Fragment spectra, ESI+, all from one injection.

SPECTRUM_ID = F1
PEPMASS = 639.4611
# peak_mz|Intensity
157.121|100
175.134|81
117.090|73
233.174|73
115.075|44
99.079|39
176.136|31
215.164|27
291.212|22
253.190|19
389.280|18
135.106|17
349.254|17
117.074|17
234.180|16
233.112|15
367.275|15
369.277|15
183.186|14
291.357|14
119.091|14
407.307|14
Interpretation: Tentative composition C33H67O11+. This scan alone may not settle the call. Retention time: 8.5 min.
Peak formulas, by exact mass: 99.079 = C6H11O+; 115.075 = C6H11O2+; 117.090 = C6H13O2+; 157.121 = C9H17O2+; 175.134 = C9H19O3+; 215.164 = C12H23O3+; 233.174 = C12H25O4+; 291.212 = C22H27+; 349.254 = C25H33O+
Ranked candidates for C33H66O11 [M+H]+: C=CCOCCCOCCCOCCCOCCCOCCCOCCCOCCCOCCCOCCCOCC(C)O, p=0.19; CCC(C)(C)C(=O)OCC(C)OCC(C)OCC(C)OCC(C)OCC(C)OCC(C)OCC(C)OCC(C)OCC(C)O, p=0.10; other, p=0.71

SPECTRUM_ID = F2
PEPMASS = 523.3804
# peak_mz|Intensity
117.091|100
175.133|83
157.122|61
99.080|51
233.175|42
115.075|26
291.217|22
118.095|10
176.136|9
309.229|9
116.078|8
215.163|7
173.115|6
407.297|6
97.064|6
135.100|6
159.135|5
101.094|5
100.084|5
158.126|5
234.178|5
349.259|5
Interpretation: Likely formula C27H54O9 ([M+H]+, ion C27H55O9+). Retention time: 7.9 min.
Peak formulas, by exact mass: 97.064 = C6H9O+; 99.080 = C6H11O+; 115.075 = C6H11O2+; 117.091 = C6H13O2+; 135.100 = C6H15O3+; 157.122 = C9H17O2+; 173.115 = C9H17O3+; 175.133 = C9H19O3+; 215.163 = C12H23O3+; 233.175 = C12H25O4+; 291.217 = C15H31O5+; 309.229 = C15H33O6+; 349.259 = C18H37O6+; 407.297 = C21H43O7+

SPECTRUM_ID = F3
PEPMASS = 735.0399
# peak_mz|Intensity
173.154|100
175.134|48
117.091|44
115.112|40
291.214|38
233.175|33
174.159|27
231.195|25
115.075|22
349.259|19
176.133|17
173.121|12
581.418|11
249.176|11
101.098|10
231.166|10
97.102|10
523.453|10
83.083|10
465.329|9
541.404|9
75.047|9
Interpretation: Small ions: 101.098 C6H13O+, 97.102 C7H13+. Retention time: 9.6 min.

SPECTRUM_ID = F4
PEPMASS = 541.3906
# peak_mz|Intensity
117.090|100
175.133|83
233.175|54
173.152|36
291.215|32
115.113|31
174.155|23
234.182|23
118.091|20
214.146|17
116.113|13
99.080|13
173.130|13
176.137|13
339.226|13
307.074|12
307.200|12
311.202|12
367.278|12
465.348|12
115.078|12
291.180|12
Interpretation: [M+H]+ of C27H56O10, probably PPG (9), CC(O)COC(C)COC(C)COC(C)COC(C)COC(C)COC(C)COC(C)COC(C)CO. Retention time: 7.6 min.
Peak formulas, by exact mass: 99.080 = C6H11O+; 115.113 = C7H15O+; 117.090 = C6H13O2+; 173.152 = C10H21O2+; 175.133 = C9H19O3+; 233.175 = C12H25O4+; 291.180 = C14H27O6+; 291.215 = C15H31O5+; 465.348 = C24H49O8+ (loss of C3H8O2)
Ranked candidates for C27H56O10 [M+H]+: PPG (9), CC(O)COC(C)COC(C)COC(C)COC(C)COC(C)COC(C)COC(C)COC(C)CO, p=0.83; other, p=0.17

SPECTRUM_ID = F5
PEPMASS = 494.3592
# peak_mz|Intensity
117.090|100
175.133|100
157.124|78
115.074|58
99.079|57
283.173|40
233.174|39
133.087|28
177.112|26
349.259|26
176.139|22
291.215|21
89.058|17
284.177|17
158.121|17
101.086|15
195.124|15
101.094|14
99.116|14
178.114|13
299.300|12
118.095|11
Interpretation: Small ions: 157.124 C9H17O2+, 99.116 C7H15+, 89.058 C4H9O2+. Commonly read as 89.058 (polyethylene glycol unit), though other structures fit. Retention time: 7.6 min.

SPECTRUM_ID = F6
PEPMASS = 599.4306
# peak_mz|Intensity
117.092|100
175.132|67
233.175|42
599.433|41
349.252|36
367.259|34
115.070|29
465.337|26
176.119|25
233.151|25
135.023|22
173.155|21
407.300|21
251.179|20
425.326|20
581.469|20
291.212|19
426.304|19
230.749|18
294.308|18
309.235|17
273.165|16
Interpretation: Tentatively PPG (10), CC(O)COC(C)COC(C)COC(C)COC(C)COC(C)COC(C)COC(C)COC(C)COC(C)CO or a related isomer (C30H62O11, [M+H]+). This scan alone may not settle the call. Retention time: 7.6 min.
Peak formulas, by exact mass: 117.092 = C6H13O2+; 173.155 = C10H21O2+; 175.132 = C9H19O3+; 233.151 = C15H21O2+; 233.175 = C12H25O4+; 251.179 = C19H23+; 273.165 = C21H21+; 291.212 = C22H27+; 407.300 = C21H43O7+; 465.337 = C24H49O8+; 599.433 = C30H63O11+ (precursor)
Ranked candidates for C30H62O11 [M+H]+: PPG (10), CC(O)COC(C)COC(C)COC(C)COC(C)COC(C)COC(C)COC(C)COC(C)COC(C)CO, p=0.32; CC(O)COC(C)COC(C)COC(C)COC(C)COCC(C)OCC(C)OCC(C)OCC(C)OCC(C)O, p=0.10; other, p=0.58

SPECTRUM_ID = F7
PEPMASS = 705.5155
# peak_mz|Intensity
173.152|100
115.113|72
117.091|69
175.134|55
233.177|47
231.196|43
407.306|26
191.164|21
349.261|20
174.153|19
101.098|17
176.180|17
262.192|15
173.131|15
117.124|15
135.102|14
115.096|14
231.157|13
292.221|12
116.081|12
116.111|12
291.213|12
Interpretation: Small ions: 101.098 C6H13O+. Retention time: 9.3 min.

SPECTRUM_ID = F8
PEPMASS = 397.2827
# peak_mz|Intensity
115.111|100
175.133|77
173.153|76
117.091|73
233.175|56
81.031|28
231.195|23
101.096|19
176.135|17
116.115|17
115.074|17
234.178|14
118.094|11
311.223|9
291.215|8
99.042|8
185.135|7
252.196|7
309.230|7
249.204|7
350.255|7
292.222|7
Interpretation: Unassigned. Retention time: 7.4 min.

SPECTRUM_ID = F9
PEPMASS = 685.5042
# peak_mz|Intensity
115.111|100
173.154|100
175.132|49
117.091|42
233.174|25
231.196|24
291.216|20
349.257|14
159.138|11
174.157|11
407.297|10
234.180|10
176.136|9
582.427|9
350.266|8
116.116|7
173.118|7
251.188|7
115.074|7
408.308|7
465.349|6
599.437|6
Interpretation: Candidate ion formulas, none certain: C42H69O7+, score 0.36. Retention time: 9.3 min.

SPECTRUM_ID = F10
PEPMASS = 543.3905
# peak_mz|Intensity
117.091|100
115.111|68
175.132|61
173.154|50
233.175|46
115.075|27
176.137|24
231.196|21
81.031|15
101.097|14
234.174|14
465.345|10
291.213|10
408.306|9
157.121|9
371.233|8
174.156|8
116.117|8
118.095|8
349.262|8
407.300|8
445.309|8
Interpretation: Losses from the precursor: C6H6 to 465.345. Retention time: 8.4 min.

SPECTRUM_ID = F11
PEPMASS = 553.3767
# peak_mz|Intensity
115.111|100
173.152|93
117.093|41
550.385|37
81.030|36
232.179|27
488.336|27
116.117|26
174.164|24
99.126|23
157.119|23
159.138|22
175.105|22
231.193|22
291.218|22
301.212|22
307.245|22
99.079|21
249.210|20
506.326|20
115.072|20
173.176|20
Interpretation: Small ions: 173.176 C8H21N4+, 117.093 C6H13O2+. Retention time: 8.3 min.

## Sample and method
Sample origin: Homo sapiens
Acquired on: maXis
Study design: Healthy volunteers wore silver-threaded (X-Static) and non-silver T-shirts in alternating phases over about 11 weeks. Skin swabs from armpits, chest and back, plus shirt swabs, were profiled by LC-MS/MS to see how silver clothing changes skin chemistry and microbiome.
This injection: clinical group: healthy; time: Week 4; method: reverse phase C18, positive ESI, Maxis Impact II; material: skin swab, armpit
Title: Lululemon clothes study
